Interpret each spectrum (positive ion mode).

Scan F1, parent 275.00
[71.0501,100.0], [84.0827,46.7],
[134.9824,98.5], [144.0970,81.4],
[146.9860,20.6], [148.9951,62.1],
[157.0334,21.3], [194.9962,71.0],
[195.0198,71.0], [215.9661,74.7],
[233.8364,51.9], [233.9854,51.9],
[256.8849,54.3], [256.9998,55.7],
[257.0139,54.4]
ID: Reads as inorganic or metal-containing ion. A better scan would help confirm this. Confidence 0.78. RT 3.2 min.

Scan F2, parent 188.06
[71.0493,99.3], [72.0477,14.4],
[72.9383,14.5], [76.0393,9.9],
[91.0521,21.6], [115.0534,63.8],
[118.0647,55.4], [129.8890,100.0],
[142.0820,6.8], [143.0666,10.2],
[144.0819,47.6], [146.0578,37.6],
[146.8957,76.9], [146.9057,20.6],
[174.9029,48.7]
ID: Reads as inorganic or metal-containing ion. A better scan would help confirm this. Confidence 0.78. RT 3.2 min.

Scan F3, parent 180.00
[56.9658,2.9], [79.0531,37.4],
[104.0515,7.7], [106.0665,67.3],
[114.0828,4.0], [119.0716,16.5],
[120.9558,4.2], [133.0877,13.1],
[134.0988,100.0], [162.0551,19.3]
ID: Reads as inorganic or metal-containing ion. A better scan would help confirm this. Confidence 0.78. RT 3.2 min.

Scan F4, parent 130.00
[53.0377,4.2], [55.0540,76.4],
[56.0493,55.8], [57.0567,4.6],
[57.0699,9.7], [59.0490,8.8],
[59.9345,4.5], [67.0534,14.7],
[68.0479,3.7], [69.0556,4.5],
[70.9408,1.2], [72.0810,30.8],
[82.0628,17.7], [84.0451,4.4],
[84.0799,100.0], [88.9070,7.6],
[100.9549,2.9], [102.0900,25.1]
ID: Reads as inorganic or metal-containing ion. A better scan would help confirm this. Confidence 0.78. RT 3.3 min.

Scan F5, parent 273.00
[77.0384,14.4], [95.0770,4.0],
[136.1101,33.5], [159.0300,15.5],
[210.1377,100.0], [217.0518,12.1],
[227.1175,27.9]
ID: Reads as inorganic or metal-containing ion. A better scan would help confirm this. Confidence 0.78. RT 3.3 min.

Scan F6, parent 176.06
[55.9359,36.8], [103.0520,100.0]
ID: Reads as inorganic or metal-containing ion. A better scan would help confirm this. Confidence 0.78. RT 3.3 min.

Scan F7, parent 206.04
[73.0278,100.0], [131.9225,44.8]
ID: Reads as siloxane background ion. A better scan would help confirm this. Confidence 0.93. RT 3.3 min.

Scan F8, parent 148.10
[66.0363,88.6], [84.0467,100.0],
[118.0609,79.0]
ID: Reads as inorganic or metal-containing ion. A better scan would help confirm this. Confidence 0.78. RT 3.3 min.

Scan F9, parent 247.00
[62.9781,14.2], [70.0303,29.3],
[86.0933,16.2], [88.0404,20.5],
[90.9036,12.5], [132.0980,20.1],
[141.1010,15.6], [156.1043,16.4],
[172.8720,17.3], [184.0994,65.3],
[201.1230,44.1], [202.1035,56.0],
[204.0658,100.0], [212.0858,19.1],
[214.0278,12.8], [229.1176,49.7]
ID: Reads as inorganic or metal-containing ion. A better scan would help confirm this. Confidence 0.78. RT 3.4 min.

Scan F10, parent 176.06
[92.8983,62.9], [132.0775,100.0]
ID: Reads as inorganic or metal-containing ion. A better scan would help confirm this. Confidence 0.78. RT 3.4 min.

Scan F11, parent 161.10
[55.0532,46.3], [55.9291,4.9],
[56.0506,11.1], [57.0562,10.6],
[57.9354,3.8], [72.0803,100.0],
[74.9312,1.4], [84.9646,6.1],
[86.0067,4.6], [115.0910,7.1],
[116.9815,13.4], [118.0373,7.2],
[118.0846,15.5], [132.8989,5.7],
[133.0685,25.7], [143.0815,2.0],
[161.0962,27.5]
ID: Reads as inorganic or metal-containing ion. A better scan would help confirm this. Confidence 0.78. RT 3.4 min.

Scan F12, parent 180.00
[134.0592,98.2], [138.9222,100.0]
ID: Reads as inorganic or metal-containing ion. A better scan would help confirm this. Confidence 0.78. RT 3.4 min.

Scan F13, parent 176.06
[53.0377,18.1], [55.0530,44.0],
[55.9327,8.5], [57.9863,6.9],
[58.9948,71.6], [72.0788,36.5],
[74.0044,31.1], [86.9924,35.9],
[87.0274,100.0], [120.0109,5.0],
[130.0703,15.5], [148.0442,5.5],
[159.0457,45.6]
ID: Reads as inorganic or metal-containing ion. A better scan would help confirm this. Confidence 0.78. RT 3.5 min.

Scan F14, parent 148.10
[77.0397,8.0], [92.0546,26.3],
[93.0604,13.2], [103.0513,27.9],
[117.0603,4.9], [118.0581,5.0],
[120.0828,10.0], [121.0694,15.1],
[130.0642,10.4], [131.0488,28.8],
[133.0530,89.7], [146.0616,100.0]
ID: Reads as inorganic or metal-containing ion. A better scan would help confirm this. Confidence 0.78. RT 3.5 min.

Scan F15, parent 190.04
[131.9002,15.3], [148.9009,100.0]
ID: Reads as inorganic or metal-containing ion. A better scan would help confirm this. Confidence 0.78. RT 3.5 min.

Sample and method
Sample origin: Mus musculus
Acquired on: ABI Sciex 5600 TripleTOF
Study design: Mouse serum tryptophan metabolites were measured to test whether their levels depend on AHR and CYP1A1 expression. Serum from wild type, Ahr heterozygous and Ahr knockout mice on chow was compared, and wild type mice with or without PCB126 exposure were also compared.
Genotype: wild type
Material: serum
Treatment: none (chow diet)
This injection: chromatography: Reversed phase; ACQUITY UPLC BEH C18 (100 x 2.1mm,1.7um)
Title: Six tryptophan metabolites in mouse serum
